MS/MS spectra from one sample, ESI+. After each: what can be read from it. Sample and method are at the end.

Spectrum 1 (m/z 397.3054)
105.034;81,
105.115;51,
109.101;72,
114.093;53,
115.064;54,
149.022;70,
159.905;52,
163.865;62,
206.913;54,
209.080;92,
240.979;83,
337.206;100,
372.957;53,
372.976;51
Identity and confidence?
Composition C22H41N2O4+; not identified further. Another ion of the same compound would help confirm this. It comes off at 6.4 min.

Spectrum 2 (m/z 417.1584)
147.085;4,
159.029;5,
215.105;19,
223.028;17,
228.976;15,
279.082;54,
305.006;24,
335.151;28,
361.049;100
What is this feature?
Tentative composition C19H31O6P2+. This scan alone may not settle the call. Some main peaks are unassigned, so the spectrum may be mixed. It comes off at 6.5 min.

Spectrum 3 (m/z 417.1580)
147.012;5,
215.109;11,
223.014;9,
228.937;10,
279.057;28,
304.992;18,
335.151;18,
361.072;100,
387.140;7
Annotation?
Tentative composition C19H31O6P2+. This scan alone may not settle the call. Some main peaks are unassigned, so the spectrum may be mixed. It comes off at 6.3 min.

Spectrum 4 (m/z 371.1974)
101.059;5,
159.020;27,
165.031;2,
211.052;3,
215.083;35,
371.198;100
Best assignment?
Likely metal adduct ion. (p = 0.51). It comes off at 6.4 min.

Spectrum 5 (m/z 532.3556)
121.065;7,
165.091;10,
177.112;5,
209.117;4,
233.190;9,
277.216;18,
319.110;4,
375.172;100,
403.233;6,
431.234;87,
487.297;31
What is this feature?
Ranked ion formulas (unconfirmed): C30H50N3O3S+, score 0.09. Neutral losses: C2H7N to 487.297. It comes off at 6.0 min.

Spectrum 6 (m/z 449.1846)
97.005;8 = CH6O3P+,
117.010;100,
147.021;53 = C5H8O3P+,
149.036;14 = C5H10O3P+,
165.031;25 = C5H10O4P+,
179.047;15 = C6H12O4P+,
197.057;6,
213.008;19 = C5H11O5P2+,
215.083;6 = C10H16O3P+,
243.018;85 = C6H13O6P2+,
353.187;9 = C19H30O4P+ (loss of CH5O3P),
361.096;15 = C15H23O6P2+ (loss of C5H12O),
417.159;18 = C19H31O6P2+ (loss of CH4O),
449.184;6 = precursor
What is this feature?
Tentative composition C20H35O7P2+. (p = 0.58). It comes off at 6.4 min.

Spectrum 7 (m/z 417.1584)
117.010;2,
147.021;1 = C5H8O3P+,
147.117;10 = C11H15+,
161.132;1 = C12H17+,
165.031;1,
189.164;2 = C14H21+,
215.143;3 = C15H19O+,
223.052;4 = C11H12O3P+,
229.003;16 = C5H11O6P2+,
271.206;1,
279.115;4,
305.034;4 = C11H15O6P2+,
361.097;9 = C15H23O6P2+ (loss of C4H8),
417.159;100 = precursor
Annotation?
[M+H]+ of C19H30O6P2; best candidate, uncertain: CC(C)(C)c1ccc(OP2OCC3(COP(O)OC3)CO2)c(C(C)(C)C)c1. (p = 0.58). It comes off at 6.5 min.
Possible structures for C19H30O6P2 [M+H]+ (probability): CC(C)(C)c1ccc(OP2OCC3(COP(O)OC3)CO2)c(C(C)(C)C)c1 58% | something else 42%

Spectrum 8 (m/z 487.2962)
319.109;19 = C17H20O4P+,
375.172;100 = C21H28O4P+,
431.234;15 = C25H36O4P+ (loss of C4H8)
What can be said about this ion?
[M+H]+ of C29H43O4P; best candidate, uncertain: CC(C)(C)c1cc2c(c(C(C)(C)C)c1)OP(=O)(O)Oc1c(cc(C(C)(C)C)cc1C(C)(C)C)C2. Class: Organic phosphoric acids and derivatives. (p = 0.54). It comes off at 5.7 min.
Possible structures for C29H43O4P [M+H]+ (probability): CC(C)(C)c1cc2c(c(C(C)(C)C)c1)OP(=O)(O)Oc1c(cc(C(C)(C)C)cc1C(C)(C)C)C2 54% | CC(C)(C)c1ccc2c(C(C)(C)C)c1Cc1c(C(C)(C)C)ccc(c1C(C)(C)C)OP(=O)(O)O2 4% | COP1(=O)Oc2c(cc(C(C)(C)C)cc2C(C)(C)C)-c2cc(C(C)(C)C)cc(C(C)(C)C)c2O1 4% | CC(C)(C)c1cc2c(c(C(C)(C)C)c1)Cc1c(cc(C(C)(C)C)cc1C(C)(C)C)OP(=O)(O)O2 4% | something else 34%

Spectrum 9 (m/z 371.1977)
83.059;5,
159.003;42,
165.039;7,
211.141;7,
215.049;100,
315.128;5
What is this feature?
Ranked ion formulas (unconfirmed): C18H31N2O4S+, score 0.09. It comes off at 6.6 min.

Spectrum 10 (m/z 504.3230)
319.110;5 = C17H20O4P+,
375.171;100 = C21H28O4P+,
431.234;62 = C25H36O4P+ (loss of C4H11N),
487.297;20 = C29H44O4P+ (loss of NH3)
Identity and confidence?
[M+NH4]+ of C29H43O4P; best candidate, uncertain: CC(C)(C)c1cc2c(c(C(C)(C)C)c1)OP(=O)(O)Oc1c(cc(C(C)(C)C)cc1C(C)(C)C)C2. (p = 0.62). It comes off at 6.2 min.
Possible structures for C29H43O4P [M+NH4]+ (probability): CC(C)(C)c1cc2c(c(C(C)(C)C)c1)OP(=O)(O)Oc1c(cc(C(C)(C)C)cc1C(C)(C)C)C2 62% | something else 38%

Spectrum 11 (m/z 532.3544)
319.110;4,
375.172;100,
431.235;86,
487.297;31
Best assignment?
Ranked ion formulas (unconfirmed): C33H46N3O3+, score 0.12. Neutral losses: C2H7N to 487.297. It comes off at 5.8 min.

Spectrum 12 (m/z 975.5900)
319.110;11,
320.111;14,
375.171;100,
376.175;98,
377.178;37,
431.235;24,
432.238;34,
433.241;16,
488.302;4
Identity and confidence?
Tentative composition C58H87O8P2+. What was isolated is the M+2 isotope of that ion. (p = 0.69). It comes off at 6.1 min.

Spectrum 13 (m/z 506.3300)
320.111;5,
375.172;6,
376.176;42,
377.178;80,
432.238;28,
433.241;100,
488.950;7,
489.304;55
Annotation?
Tentative composition C29H47NO4P+. What was isolated is the M+2 isotope of that ion. (p = 0.63). It comes off at 5.6 min.

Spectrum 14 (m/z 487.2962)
319.109;19 = C17H20O4P+,
375.172;100 = C21H28O4P+,
431.234;15 = C25H36O4P+ (loss of C4H8)
Identity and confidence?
[M+H]+ of C29H43O4P; best candidate, uncertain: CC(C)(C)c1cc2c(c(C(C)(C)C)c1)OP(=O)(O)Oc1c(cc(C(C)(C)C)cc1C(C)(C)C)C2. Class: Organic phosphoric acids and derivatives. (p = 0.54). It comes off at 5.9 min.
Possible structures for C29H43O4P [M+H]+ (probability): CC(C)(C)c1cc2c(c(C(C)(C)C)c1)OP(=O)(O)Oc1c(cc(C(C)(C)C)cc1C(C)(C)C)C2 54% | CC(C)(C)c1ccc2c(C(C)(C)C)c1Cc1c(C(C)(C)C)ccc(c1C(C)(C)C)OP(=O)(O)O2 4% | COP1(=O)Oc2c(cc(C(C)(C)C)cc2C(C)(C)C)-c2cc(C(C)(C)C)cc(C(C)(C)C)c2O1 4% | CC(C)(C)c1cc2c(c(C(C)(C)C)c1)Cc1c(cc(C(C)(C)C)cc1C(C)(C)C)OP(=O)(O)O2 4% | something else 34%

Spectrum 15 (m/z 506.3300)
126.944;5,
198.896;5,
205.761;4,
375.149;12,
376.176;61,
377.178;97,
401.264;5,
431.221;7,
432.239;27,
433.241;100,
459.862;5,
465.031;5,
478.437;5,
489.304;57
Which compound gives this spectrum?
Tentative composition C29H47NO4P+. What was isolated is the M+2 isotope of that ion. (p = 0.67). It comes off at 5.8 min.

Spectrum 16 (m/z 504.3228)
319.109;5 = C17H20O4P+,
375.172;100 = C21H28O4P+,
431.234;72 = C25H36O4P+ (loss of C4H11N),
487.297;20 = C29H44O4P+ (loss of NH3)
What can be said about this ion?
[M+NH4]+ of C29H43O4P; best candidate, uncertain: CC(C)(C)c1cc2c(c(C(C)(C)C)c1)OP(=O)(O)Oc1c(cc(C(C)(C)C)cc1C(C)(C)C)C2. (p = 0.62). It comes off at 5.7 min.
Possible structures for C29H43O4P [M+NH4]+ (probability): CC(C)(C)c1cc2c(c(C(C)(C)C)c1)OP(=O)(O)Oc1c(cc(C(C)(C)C)cc1C(C)(C)C)C2 62% | something else 38%

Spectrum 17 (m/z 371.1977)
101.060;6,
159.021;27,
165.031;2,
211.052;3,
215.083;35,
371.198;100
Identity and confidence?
Likely metal adduct ion. (p = 0.51). It comes off at 6.6 min.

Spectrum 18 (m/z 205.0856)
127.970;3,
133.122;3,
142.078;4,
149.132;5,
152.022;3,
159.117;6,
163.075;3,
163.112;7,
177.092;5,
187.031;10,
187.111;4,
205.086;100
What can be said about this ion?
Tentative composition C12H13O3+. It comes off at 6.5 min.

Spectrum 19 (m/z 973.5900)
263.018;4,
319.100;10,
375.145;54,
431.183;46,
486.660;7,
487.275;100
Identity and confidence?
Tentative composition C58H87O8P2+. This scan alone may not settle the call. (p = 0.81). It comes off at 5.8 min.
Possible structures for C29H43O4P [2M+H]+ (probability): CC(C)(C)c1cc2c(c(C(C)(C)C)c1)OP(=O)(O)Oc1c(cc(C(C)(C)C)cc1C(C)(C)C)C2 30% | something else 70%

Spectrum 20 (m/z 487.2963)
319.109;19 = C17H20O4P+,
375.171;100 = C21H28O4P+,
431.234;14 = C25H36O4P+ (loss of C4H8)
Which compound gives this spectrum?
[M+H]+ of C29H43O4P; best candidate, uncertain: CC(C)(C)c1cc2c(c(C(C)(C)C)c1)OP(=O)(O)Oc1c(cc(C(C)(C)C)cc1C(C)(C)C)C2. Class: Organic phosphoric acids and derivatives. (p = 0.54). It comes off at 6.2 min.
Possible structures for C29H43O4P [M+H]+ (probability): CC(C)(C)c1cc2c(c(C(C)(C)C)c1)OP(=O)(O)Oc1c(cc(C(C)(C)C)cc1C(C)(C)C)C2 54% | CC(C)(C)c1ccc2c(C(C)(C)C)c1Cc1c(C(C)(C)C)ccc(c1C(C)(C)C)OP(=O)(O)O2 4% | COP1(=O)Oc2c(cc(C(C)(C)C)cc2C(C)(C)C)-c2cc(C(C)(C)C)cc(C(C)(C)C)c2O1 4% | CC(C)(C)c1cc2c(c(C(C)(C)C)c1)Cc1c(cc(C(C)(C)C)cc1C(C)(C)C)OP(=O)(O)O2 4% | something else 34%

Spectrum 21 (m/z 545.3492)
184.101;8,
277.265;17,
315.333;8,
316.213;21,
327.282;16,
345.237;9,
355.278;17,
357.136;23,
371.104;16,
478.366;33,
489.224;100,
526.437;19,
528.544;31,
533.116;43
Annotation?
Tentative composition C31H50N2O4P+. Another ion of the same compound would help confirm this. Some main peaks are unassigned, so the spectrum may be mixed. It comes off at 6.2 min.

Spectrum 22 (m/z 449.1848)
97.005;7 = CH6O3P+,
117.010;100,
147.021;50 = C5H8O3P+,
149.036;14 = C5H10O3P+,
165.031;24 = C5H10O4P+,
179.047;14 = C6H12O4P+,
197.057;6,
213.008;18 = C5H11O5P2+,
243.018;88 = C6H13O6P2+,
353.187;9 = C19H30O4P+ (loss of CH5O3P),
361.096;14 = C15H23O6P2+ (loss of C5H12O),
387.149;6 = C18H29O5P2+ (loss of C2H6O2),
417.159;17 = C19H31O6P2+ (loss of CH4O),
449.183;8 = precursor
Which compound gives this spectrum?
Tentative composition C20H35O7P2+. (p = 0.58). It comes off at 6.5 min.

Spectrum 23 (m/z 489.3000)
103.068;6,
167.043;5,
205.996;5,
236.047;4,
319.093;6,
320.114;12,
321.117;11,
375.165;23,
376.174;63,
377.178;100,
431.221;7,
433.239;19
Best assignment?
Neutral losses: C4H8 to 433.239. It comes off at 6.1 min.

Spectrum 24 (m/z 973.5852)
263.021;4,
319.112;9,
375.177;51 = C28H23O+,
431.255;40,
487.262;100
What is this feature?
Tentative composition C58H87O8P2+. This scan alone may not settle the call. (p = 0.82). It comes off at 6.1 min.
Possible structures for C29H43O4P [2M+H]+ (probability): CC(C)(C)c1cc2c(c(C(C)(C)C)c1)OP(=O)(O)Oc1c(cc(C(C)(C)C)cc1C(C)(C)C)C2 30% | something else 70%

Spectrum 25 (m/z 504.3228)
319.109;5 = C17H20O4P+,
375.172;100 = C21H28O4P+,
431.234;70 = C25H36O4P+ (loss of C4H11N),
487.297;21 = C29H44O4P+ (loss of NH3)
Identity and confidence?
[M+NH4]+ of C29H43O4P; best candidate, uncertain: CC(C)(C)c1cc2c(c(C(C)(C)C)c1)OP(=O)(O)Oc1c(cc(C(C)(C)C)cc1C(C)(C)C)C2. (p = 0.62). It comes off at 5.9 min.
Possible structures for C29H43O4P [M+NH4]+ (probability): CC(C)(C)c1cc2c(c(C(C)(C)C)c1)OP(=O)(O)Oc1c(cc(C(C)(C)C)cc1C(C)(C)C)C2 62% | something else 38%

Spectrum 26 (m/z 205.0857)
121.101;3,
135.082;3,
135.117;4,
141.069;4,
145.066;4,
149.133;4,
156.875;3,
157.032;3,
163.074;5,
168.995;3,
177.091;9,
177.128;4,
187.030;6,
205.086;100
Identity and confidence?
Tentative composition C12H13O3+. It comes off at 6.7 min.

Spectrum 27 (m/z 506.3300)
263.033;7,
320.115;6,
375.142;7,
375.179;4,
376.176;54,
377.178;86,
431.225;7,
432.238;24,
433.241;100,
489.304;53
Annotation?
Tentative composition C29H47NO4P+. What was isolated is the M+2 isotope of that ion. (p = 0.65). It comes off at 5.9 min.

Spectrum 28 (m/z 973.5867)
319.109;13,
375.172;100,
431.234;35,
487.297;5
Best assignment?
Tentative composition C58H87O8P2+. This scan alone may not settle the call. (p = 0.81). It comes off at 5.9 min.
Possible structures for C29H43O4P [2M+H]+ (probability): CC(C)(C)c1cc2c(c(C(C)(C)C)c1)OP(=O)(O)Oc1c(cc(C(C)(C)C)cc1C(C)(C)C)C2 30% | something else 70%

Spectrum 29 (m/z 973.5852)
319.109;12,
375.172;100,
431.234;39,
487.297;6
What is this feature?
Tentative composition C58H87O8P2+. This scan alone may not settle the call. (p = 0.82). It comes off at 6.0 min.
Possible structures for C29H43O4P [2M+H]+ (probability): CC(C)(C)c1cc2c(c(C(C)(C)C)c1)OP(=O)(O)Oc1c(cc(C(C)(C)C)cc1C(C)(C)C)C2 30% | something else 70%

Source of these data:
Organism: Homo sapiens
Mass spectrometer: LTQ Velos ETD
This injection: method: lipidomics LC-MS/MS positive mode; clinical group: reference population (no known metabolic disease); material: cerebrospinal fluid
Data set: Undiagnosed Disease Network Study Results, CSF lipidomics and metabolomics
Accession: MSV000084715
